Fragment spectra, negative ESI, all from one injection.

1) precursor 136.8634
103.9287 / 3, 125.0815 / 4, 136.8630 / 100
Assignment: Reads as inorganic or metal-containing ion. This scan alone may not settle the call. Confidence 0.78. tR 180 s. CE 77.

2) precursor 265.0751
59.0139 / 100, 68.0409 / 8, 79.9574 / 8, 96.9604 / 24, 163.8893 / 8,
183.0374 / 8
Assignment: Ion C10H17O6S-, likely [M-H]- of C10H18O6S; structure open. This scan alone may not settle the call. Confidence 0.72. tR 180 s. CE 77.
Peak assignments: 59.0139 C2H3O2-; 96.9604 HO4S- (C10H16O2 lost)

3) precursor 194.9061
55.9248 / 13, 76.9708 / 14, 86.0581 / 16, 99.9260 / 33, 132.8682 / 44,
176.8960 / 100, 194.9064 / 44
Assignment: Reads as inorganic or metal-containing ion. This scan alone may not settle the call. Confidence 0.78. tR 181 s. CE 77.

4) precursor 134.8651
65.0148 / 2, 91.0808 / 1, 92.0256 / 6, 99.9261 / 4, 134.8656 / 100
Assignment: Reads as inorganic or metal-containing ion. This scan alone may not settle the call. Confidence 0.78. The spectrum may be mixed. tR 182 s. CE 77.

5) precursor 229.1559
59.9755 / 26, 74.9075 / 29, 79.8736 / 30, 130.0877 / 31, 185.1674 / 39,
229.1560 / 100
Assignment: Composition C11H21N2O3-; not identified further. This scan alone may not settle the call. tR 182 s. CE 77.

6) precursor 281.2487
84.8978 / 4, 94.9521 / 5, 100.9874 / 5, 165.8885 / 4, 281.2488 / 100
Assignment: Composition C18H33O2-; not identified further. May be an in-source fragment. tR 182 s. CE 77.

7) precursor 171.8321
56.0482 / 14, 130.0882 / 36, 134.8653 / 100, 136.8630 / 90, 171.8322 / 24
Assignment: Reads as inorganic or metal-containing ion. This scan alone may not settle the call. Confidence 0.78. tR 183 s. CE 77.

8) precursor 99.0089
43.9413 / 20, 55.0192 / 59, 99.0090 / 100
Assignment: Ion C4H3O3-, likely [M-H]- of C4H4O3; structure open. This scan alone may not settle the call. Confidence 0.76. tR 183 s. CE 77.
Peak assignments: 55.0192 C3H3O- (CO2 lost); 99.0090 C4H3O3- precursor
Possible structures for C4H4O3 [M-H]- (probability): 0.30 Succinic anhydride, O=C1CCC(=O)O1; 0.70 other

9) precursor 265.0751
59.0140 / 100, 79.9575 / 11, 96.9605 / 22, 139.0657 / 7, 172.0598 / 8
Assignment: Ion C10H17O6S-, likely [M-H]- of C10H18O6S; structure open. This scan alone may not settle the call. Confidence 0.74. tR 183 s. CE 77.
Peak assignments: 59.0140 C2H3O2-; 96.9605 HO4S- (C10H16O2 lost)

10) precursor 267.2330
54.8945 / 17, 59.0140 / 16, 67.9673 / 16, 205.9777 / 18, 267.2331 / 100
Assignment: Best ion formula, uncertain: C17H31O2-. This scan alone may not settle the call. tR 184 s. CE 77.

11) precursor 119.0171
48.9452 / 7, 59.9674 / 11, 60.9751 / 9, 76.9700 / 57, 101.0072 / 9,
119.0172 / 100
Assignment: Best ion formula, uncertain: C4H7O2S-. Confidence 0.51. tR 185 s. CE 77.
Peak assignments: 60.9751 CHOS- (C3H6O lost); 76.9700 CHO2S- (C3H6 lost); 101.0072 C4H5OS- (H2O lost); 119.0172 C4H7O2S- precursor

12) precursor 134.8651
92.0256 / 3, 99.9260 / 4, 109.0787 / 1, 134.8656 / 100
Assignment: Reads as inorganic or metal-containing ion. This scan alone may not settle the call. Confidence 0.78. The spectrum may be mixed. tR 185 s. CE 77.

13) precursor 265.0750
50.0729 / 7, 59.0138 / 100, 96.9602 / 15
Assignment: Ion C10H17O6S-, likely [M-H]- of C10H18O6S; structure open. This scan alone may not settle the call. Confidence 0.74. tR 186 s. CE 77.
Peak assignments: 59.0138 C2H3O2-; 96.9602 HO4S- (C10H16O2 lost)

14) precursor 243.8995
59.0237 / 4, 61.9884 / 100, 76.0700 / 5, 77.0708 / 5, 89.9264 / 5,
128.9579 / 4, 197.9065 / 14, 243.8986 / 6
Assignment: Reads as inorganic or metal-containing ion. This scan alone may not settle the call. Confidence 0.78. tR 187 s. CE 77.

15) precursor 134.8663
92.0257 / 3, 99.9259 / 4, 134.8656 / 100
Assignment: Reads as inorganic or metal-containing ion. This scan alone may not settle the call. Confidence 0.78. The spectrum may be mixed. tR 187 s. CE 77.

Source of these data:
Organism or sample type: Escherichia coli
MS platform: Thermo Orbitrap Exploris 240
Run details: strain: clinical isolate; material: bacterial cell pellet; time: 0 h; treatment: untreated growth control
Title: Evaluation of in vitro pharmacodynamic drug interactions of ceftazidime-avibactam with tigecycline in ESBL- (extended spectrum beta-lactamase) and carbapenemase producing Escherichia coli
